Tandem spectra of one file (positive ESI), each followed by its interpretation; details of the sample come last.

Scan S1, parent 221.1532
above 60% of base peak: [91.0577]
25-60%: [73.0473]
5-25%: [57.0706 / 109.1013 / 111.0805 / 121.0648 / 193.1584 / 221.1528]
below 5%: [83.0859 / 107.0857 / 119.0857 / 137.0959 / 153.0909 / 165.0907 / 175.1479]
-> Best ion formula, uncertain: C14H21O2+. The call may need more than this one scan. Much of the strong signal is not assigned to this ion. tR 0.0 min.

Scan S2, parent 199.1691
above 60% of base peak: [69.0704 [C5H9+ loss of C7H14O2]]
25-60%: [111.1169 [C8H15+ loss of C4H8O2]]
5-25%: [55.0549 [C4H7+ loss of C8H16O2] / 57.0705 [C4H9+ loss of C8H14O2] / 74.0969 / 83.0859 [C6H11+ loss of C6H12O2] / 128.0128]
-> C12H23O2+; most likely C12H22O2 as [M+H]+. No structure assigned. (p = 0.88). tR 0.1 min.

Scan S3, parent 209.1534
above 60% of base peak: [209.1531 [C13H21O2+ precursor]]
25-60%: [57.0705 [C4H9+ loss of C9H12O2]]
5-25%: [69.0705 [C5H9+ loss of C8H12O2] / 103.0542 [C8H7+ loss of C5H14O2] / 107.0857 [C8H11+ loss of C5H10O2] / 121.1010 [C9H13+ loss of C4H8O2] / 135.0806 [C9H11O+ loss of C4H10O] / 153.0907 [C9H13O2+ loss of C4H8]]
below 5%: [55.0547 [C4H7+ loss of C9H14O2] / 67.0546 [C5H7+ loss of C8H14O2] / 81.0702 [C6H9+ loss of C7H12O2] / 83.0858 [C6H11+ loss of C7H10O2] / 93.0698 [C7H9+ loss of C6H12O2] / 95.0856 [C7H11+ loss of C6H10O2] / 105.0701 [C8H9+ loss of C5H12O2] / 109.0650 [C7H9O+ loss of C6H12O] / 111.0805 [C7H11O+ loss of C6H10O] / 123.0807 [C8H11O+ loss of C5H10O] / 125.0961 [C8H13O+ loss of C5H8O] / 127.0755 [C7H11O2+ loss of C6H10] / 131.0487 / 135.1168 [C10H15+ loss of C3H6O2] / 149.1331 [C11H17+ loss of C2H4O2] / 152.0617 / 153.0698 / 163.1482 [C12H19+ loss of CH2O2] / 167.1065 [C10H15O2+ loss of C3H6] / 181.1589 [C12H21O+ loss of CO]]
-> C13H21O2+; most likely C13H20O2 as [M+H]+. No structure assigned. (p = 0.86). tR 0.1 min.

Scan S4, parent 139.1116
above 60% of base peak: [121.0285]
25-60%: [69.0340 [C4H5O+ loss of C5H10] / 139.1117 [C9H15O+ precursor]]
5-25%: [55.0550 [C4H7+ loss of C5H8O] / 65.0392 [C5H5+ loss of C4H10O] / 67.0547 [C5H7+ loss of C4H8O] / 69.0703 [C5H9+ loss of C4H6O] / 79.0546 [C6H7+ loss of C3H8O] / 83.0494 [C5H7O+ loss of C4H8] / 91.0544 [C7H7+ loss of C2H8O] / 93.0703 [C7H9+ loss of C2H6O] / 95.0857 [C7H11+ loss of C2H4O] / 97.0286 / 97.0649 [C6H9O+ loss of C3H6] / 111.0441 / 111.0804 [C7H11O+ loss of C2H4] / 121.1012 [C9H13+ loss of H2O]]
below 5%: [55.0184 [C3H3O+ loss of C6H12] / 81.0703 [C6H9+ loss of C3H6O] / 95.0494 [C6H7O+ loss of C3H8] / 121.0648]
-> The ion is C9H15O+. Likely class: Fatty Acyls. (p = 1.00). tR 0.1 min.

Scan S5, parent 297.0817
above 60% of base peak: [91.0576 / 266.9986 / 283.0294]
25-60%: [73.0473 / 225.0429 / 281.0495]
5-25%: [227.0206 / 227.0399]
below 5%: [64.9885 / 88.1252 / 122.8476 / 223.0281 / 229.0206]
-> Probably not a sample metabolite as such: iron adduct ion, FeC10H25O4S+. (p = 0.68). tR 0.1 min.

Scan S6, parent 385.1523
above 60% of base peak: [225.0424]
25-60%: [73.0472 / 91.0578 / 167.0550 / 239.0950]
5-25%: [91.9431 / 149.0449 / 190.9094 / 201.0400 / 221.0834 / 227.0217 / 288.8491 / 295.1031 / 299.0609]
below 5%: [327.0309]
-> Reads as siloxane background ion. (p = 0.95). tR 0.1 min.

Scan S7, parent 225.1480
above 60% of base peak: [57.0705 [C4H9+ loss of C9H12O3]]
5-25%: [69.0704 [C5H9+ loss of C8H12O3] / 81.0703 [C6H9+ loss of C7H12O3] / 83.0859 [C6H11+ loss of C7H10O3] / 93.0547 [C3H9O3+ loss of C10H12] / 95.0860 [C7H11+ loss of C6H10O3] / 95.8628 / 105.0702 [C8H9+ loss of C5H12O3] / 109.1013 [C8H13+ loss of C5H8O3] / 111.0810 [C7H11O+ loss of C6H10O2] / 137.1325 [C10H17+ loss of C3H4O3] / 141.0909 [C8H13O2+ loss of C5H8O] / 155.0702 [C8H11O3+ loss of C5H10] / 169.0854 [C9H13O3+ loss of C4H8] / 209.0111 / 211.0100 / 225.1487 [C13H21O3+ precursor]]
below 5%: [51.0541]
-> C13H21O3+; most likely C13H20O3 as [M+H]+. No structure assigned. (p = 0.85). tR 0.1 min.
Possible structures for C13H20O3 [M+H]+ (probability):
  8-tert-butyl-2-oxaspiro[4.5]decane-1,3-dione, CC(C)(C)C1CCC2(CC1)CC(=O)OC2=O 7%
  Nipyrone A, CCC(C)CC(C)c1cc(O)c(C)c(=O)o1 4%
  other 89%

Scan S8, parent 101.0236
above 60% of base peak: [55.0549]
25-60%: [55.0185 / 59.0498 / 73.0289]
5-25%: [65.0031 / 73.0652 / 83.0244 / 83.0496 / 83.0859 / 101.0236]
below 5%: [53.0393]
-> The ion is C4H5O3+. Much of the strong signal is not assigned to this ion. tR 0.1 min.

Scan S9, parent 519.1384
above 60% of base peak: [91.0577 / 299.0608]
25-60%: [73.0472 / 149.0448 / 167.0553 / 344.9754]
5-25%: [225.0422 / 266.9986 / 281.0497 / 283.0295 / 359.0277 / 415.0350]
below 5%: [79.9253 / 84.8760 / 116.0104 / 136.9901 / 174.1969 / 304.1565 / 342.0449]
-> Reads as siloxane background ion. (p = 0.95). tR 0.1 min.

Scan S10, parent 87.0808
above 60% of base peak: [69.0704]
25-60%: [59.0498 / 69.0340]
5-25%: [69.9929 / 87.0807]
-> Mass differences fit H2O to 69.0704, C2H4 to 59.0498. Small ions: 69.0704 C5H9+. tR 0.1 min.

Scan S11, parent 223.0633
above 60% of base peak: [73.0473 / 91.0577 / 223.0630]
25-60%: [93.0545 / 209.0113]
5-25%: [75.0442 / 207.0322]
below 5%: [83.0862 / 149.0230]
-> Small ions: 93.0545 C3H9O3+, 75.0442 C3H7O2+. tR 0.1 min.

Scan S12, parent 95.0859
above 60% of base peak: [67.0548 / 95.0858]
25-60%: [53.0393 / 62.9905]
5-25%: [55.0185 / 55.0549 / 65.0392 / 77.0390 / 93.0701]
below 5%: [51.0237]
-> Mass differences fit C2H4 to 67.0548, C3H6 to 53.0393. Small ions: 93.0701 C7H9+, 67.0548 C5H7+, 65.0392 C5H5+. tR 0.1 min.

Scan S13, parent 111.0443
above 60% of base peak: [55.0549 [C4H7+ loss of C2O2] / 69.0704 / 83.0495 [C5H7O+ loss of CO] / 111.0442 [C6H7O2+ precursor]]
25-60%: [65.0391 [C5H5+ loss of CH2O2] / 93.0337 [C6H5O+ loss of H2O] / 93.0703]
5-25%: [53.0393 [C4H5+ loss of C2H2O2] / 55.0185 [C3H3O+ loss of C3H4O] / 67.0547 [C5H7+ loss of CO2] / 69.0341 [C4H5O+ loss of C2H2O] / 91.0545 / 95.0496]
below 5%: [83.0858]
-> C6H7O2+; most likely C6H6O2 as [M+H]+. No structure assigned. (p = 0.77). tR 0.2 min.
Possible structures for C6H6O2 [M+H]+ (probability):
  2-Acetylfuran, CC(=O)c1ccco1 6%
  Hydroquinone, Oc1ccc(O)cc1 6%
  Resorcinol, Oc1cccc(O)c1 6%
  Catechol, Oc1ccccc1O 4%
  other 78%

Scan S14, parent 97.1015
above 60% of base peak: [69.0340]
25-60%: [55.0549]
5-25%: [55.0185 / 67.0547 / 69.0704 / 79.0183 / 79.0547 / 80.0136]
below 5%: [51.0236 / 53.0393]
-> Mass differences fit C3H6 to 55.0549. Small ions: 69.0704 C5H9+, 67.0547 C5H7+. tR 0.2 min.

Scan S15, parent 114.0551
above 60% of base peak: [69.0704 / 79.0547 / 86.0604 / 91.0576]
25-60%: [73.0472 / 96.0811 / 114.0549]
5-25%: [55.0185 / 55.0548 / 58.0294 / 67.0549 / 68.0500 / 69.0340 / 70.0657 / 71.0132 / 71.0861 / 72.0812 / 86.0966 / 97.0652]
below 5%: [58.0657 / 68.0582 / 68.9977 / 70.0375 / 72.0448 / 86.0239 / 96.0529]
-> C5H8NO2+; most likely C5H7NO2 as [M+H]+. No structure assigned. tR 0.2 min.

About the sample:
MS platform: q-exactive plus
Study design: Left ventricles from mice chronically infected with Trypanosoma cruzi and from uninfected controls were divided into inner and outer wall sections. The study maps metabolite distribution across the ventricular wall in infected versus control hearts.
Run details: run type: standard
Title: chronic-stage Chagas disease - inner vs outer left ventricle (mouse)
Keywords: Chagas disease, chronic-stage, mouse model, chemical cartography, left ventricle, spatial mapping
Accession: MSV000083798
